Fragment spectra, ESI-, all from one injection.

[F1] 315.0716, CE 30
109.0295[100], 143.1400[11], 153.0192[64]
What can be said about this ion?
Precursor loses C6H10O5 to 153.0192. Peaks explained: 153.0192 C7H5O4-, 109.0295 C6H5O2-. Tentatively 2,3-dihydroxybenzoic acid 3-O-glucoside, O=C(O)c1cccc(OC2OC(CO)C(O)C(O)C2O)c1O or a related isomer (C13H16O9, [M-H]-). Likely class: Organooxygen compounds. Eluted at 60 s.
Possible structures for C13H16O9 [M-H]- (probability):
- 2,3-dihydroxybenzoic acid 3-O-glucoside, O=C(O)c1cccc(OC2OC(CO)C(O)C(O)C2O)c1O: 18%
- Protocatechuic acid 3-glucoside, O=C(O)c1ccc(O)c(OC2OC(CO)C(O)C(O)C2O)c1: 9%
- Protocatechuic acid 4-O-beta-glucoside, O=C(O)c1ccc(OC2OC(CO)C(O)C(O)C2O)c(O)c1: 6%
- other: 67%

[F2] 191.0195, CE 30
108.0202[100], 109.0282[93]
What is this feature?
Ion formula C6H7O7-; adduct and structure open. A better scan would help confirm this. The spectrum may be mixed. Eluted at 70 s.

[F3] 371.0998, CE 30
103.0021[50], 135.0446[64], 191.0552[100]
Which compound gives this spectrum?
Peaks explained: 191.0552 C7H11O6-, 135.0446 C8H7O2-. Best ion formula, uncertain: C16H19O10-. Eluted at 72 s.
Possible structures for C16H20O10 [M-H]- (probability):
- O=C(CC(O)c1ccc(O)c(O)c1)OC1CC(O)(C(=O)O)CC(O)C1O: 27%
- O=C(O)C(Cc1ccc(O)c(O)c1)OC1CC(O)(C(=O)O)CC(O)C1O: 4%
- other: 69%

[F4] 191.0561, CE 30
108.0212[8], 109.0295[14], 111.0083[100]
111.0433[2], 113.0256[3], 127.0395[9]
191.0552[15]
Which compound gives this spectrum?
Main product ions: 111.0083 C5H3O3-, 109.0295 C6H5O2-. Tentatively Quinic acid, O=C(O)C1(O)CC(O)C(O)C(O)C1 (C7H12O6, [M-H]-). The spectrum may be mixed. Eluted at 45 s.
Possible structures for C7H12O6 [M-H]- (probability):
- Quinic acid, O=C(O)C1(O)CC(O)C(O)C(O)C1: 56%
- other: 44%

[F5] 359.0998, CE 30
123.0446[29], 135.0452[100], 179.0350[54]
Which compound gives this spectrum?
Precursor loses C6H12O6 to 179.0350. Assigned ions: 179.0350 C9H7O4-, 135.0452 C8H7O2-, 123.0446 C7H7O2-. Ion C15H19O10-, likely [M-H]- of C15H20O10; structure open. Eluted at 61 s.

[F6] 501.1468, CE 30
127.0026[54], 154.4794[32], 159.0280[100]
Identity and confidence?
Best ion formula, uncertain: C18H29O16-. A better scan would help confirm this. Some main peaks are unassigned, so the spectrum may be mixed. Eluted at 53 s.

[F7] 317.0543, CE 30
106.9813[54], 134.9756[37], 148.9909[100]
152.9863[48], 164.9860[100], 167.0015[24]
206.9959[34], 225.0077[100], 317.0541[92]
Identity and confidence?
Ion C9H17O10S-, likely [M-H]- of C9H18O10S; structure open. Eluted at 39 s.
Possible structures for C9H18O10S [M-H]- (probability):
- O=S(=O)(O)CC1OC(OCC(O)CO)C(O)C(O)C1O: 35%
- O=S(=O)(O)CC1OC(OC(CO)CO)C(O)C(O)C1O: 25%
- other: 40%

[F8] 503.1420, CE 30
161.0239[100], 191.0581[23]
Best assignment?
Best ion formula, uncertain: C21H27O14-. A better scan would help confirm this. Eluted at 63 s.
Possible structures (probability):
- O=C(C=Cc1ccc(O)c(O)c1)OC1C(OC2(CO)OC(CO)C(O)C2O)OC(CO)C(O)C1O as [M-H]-: 28%
- CC(=O)OCC(COC(=O)C=Cc1ccc(O)c(O)c1)OC1OC(CO)C(O)C(O)C1O as [M+HCOO]-: 10%
- O=C(C=Cc1ccc(O)c(O)c1)OCC1OC(OC2C(O)OC(CO)C(O)C2O)C(O)C(O)C1O as [M-H]-: 4%
- other: 58%

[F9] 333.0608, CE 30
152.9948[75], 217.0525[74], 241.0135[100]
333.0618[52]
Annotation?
Best ion formula, uncertain: C16H13O8-. A better scan would help confirm this. Eluted at 42 s.

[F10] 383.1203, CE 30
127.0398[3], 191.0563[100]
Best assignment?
Ion formula C14H23O12-; adduct and structure open. Eluted at 57 s.

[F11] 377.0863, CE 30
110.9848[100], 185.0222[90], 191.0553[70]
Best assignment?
Best ion formula, uncertain: C11H22O12P-. A better scan would help confirm this. Eluted at 56 s.

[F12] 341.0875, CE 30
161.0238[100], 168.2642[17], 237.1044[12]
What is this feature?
Precursor loses C6H12O6 to 161.0238. Ion C15H17O9-, likely [M-H]- of C15H18O9; structure open. A better scan would help confirm this. The spectrum may be mixed. Eluted at 63 s.
Possible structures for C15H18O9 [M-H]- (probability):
- Caffeic acid hexoside, O=C(C=Cc1ccc(O)c(O)c1)OC1OC(CO)C(O)C(O)C1O: 8%
- O=CC(OC(=O)C=Cc1ccc(O)c(O)c1)C(O)C(O)C(O)CO: 3%
- other: 89%

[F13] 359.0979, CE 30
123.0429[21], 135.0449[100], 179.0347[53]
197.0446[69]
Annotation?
Precursor loses C6H10O5 to 197.0446, C6H12O6 to 179.0347. Peaks explained: 197.0446 C9H9O5-, 179.0347 C9H7O4-, 135.0449 C8H7O2-. Tentatively O=C(O)C(O)Cc1ccc(OC2OC(CO)C(O)C(O)C2O)c(O)c1 or a related isomer (C15H20O10, [M-H]-). Eluted at 67 s.

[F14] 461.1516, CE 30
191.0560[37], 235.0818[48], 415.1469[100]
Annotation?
Assigned ions: 415.1469 C15H27O13-, 235.0818 C9H15O7-. Ion formula C16H29O15-; adduct and structure open. Eluted at 56 s.

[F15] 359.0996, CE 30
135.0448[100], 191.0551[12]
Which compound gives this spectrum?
Best ion formula, uncertain: C15H19O10-. Eluted at 50 s.

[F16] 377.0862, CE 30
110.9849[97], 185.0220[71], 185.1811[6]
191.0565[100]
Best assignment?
Best ion formula, uncertain: C11H22O12P-. A better scan would help confirm this. Eluted at 45 s.

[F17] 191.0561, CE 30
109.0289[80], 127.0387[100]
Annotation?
Precursor loses CH2O2 + H2O to 127.0387. Ion C7H11O6-, likely [M+HCOO]- of C6H10O4; structure open. Eluted at 65 s.

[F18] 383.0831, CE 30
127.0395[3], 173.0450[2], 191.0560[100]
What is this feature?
Best ion formula, uncertain: C13H19O13-. The spectrum may be mixed. Eluted at 38 s.

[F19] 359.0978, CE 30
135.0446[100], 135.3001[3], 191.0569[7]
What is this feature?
Fragments: 191.0569 C7H11O6-, 135.0446 C8H7O2-. Best ion formula, uncertain: C15H19O10-. Eluted at 53 s.

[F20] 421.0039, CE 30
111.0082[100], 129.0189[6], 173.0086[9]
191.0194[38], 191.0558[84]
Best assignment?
Tentative formulas, best first: C10H14O16P- 0.54. The first would be C10H15O16P as [M-H]-. If C10H14O16P-: main product ions: 191.0558 C7H11O6-, 191.0194 C6H7O7-, 111.0082 C5H3O3-. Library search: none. The spectrum may be mixed. Eluted at 41 s.

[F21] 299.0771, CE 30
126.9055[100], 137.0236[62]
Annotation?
Precursor loses C6H10O5 to 137.0236. Best ion formula, uncertain: C13H15O8-. Another ion of the same compound would help confirm this. Some main peaks are unassigned, so the spectrum may be mixed. Eluted at 63 s.

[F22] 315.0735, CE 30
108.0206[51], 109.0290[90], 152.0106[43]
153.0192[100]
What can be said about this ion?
Precursor loses C6H10O5 to 153.0192. Tentatively 2,3-dihydroxybenzoic acid 3-O-glucoside, O=C(O)c1cccc(OC2OC(CO)C(O)C(O)C2O)c1O or a related isomer (C13H16O9, [M-H]-). Eluted at 59 s.
Possible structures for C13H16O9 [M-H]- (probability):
- 2,3-dihydroxybenzoic acid 3-O-glucoside, O=C(O)c1cccc(OC2OC(CO)C(O)C(O)C2O)c1O: 18%
- Protocatechuic acid 3-glucoside, O=C(O)c1ccc(O)c(OC2OC(CO)C(O)C(O)C2O)c1: 9%
- Protocatechuic acid 4-O-beta-glucoside, O=C(O)c1ccc(OC2OC(CO)C(O)C(O)C2O)c(O)c1: 6%
- other: 67%

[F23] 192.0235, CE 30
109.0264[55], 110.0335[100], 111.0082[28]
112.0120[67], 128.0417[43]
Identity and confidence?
Ion formula C6H7O7-; adduct and structure open. What was isolated is the M+1 isotope of that ion. The spectrum may be mixed. Eluted at 39 s.

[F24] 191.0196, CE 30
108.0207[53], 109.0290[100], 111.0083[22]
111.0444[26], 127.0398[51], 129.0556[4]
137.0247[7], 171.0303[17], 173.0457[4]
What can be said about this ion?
Best ion formula, uncertain: C6H7O7-. The spectrum may be mixed. Eluted at 37 s.

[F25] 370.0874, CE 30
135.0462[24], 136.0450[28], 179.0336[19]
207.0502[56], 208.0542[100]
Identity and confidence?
Ion formula C16H17O10-; adduct and structure open. What was isolated is the M+1 isotope of that ion. Eluted at 52 s.

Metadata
Organism: Ipomoea batatas
MS platform: Shimadzu LCMS-9030
Study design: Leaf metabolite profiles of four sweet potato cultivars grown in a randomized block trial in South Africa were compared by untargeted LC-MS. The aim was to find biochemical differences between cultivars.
Extract: 80% methanol
Method: reversed-phase C18, negative mode, Shimadzu LCMS-9030 qTOF
Material: leaves
Strain: Atacama
This injection: sample source: leaves Biological Replication
Dataset: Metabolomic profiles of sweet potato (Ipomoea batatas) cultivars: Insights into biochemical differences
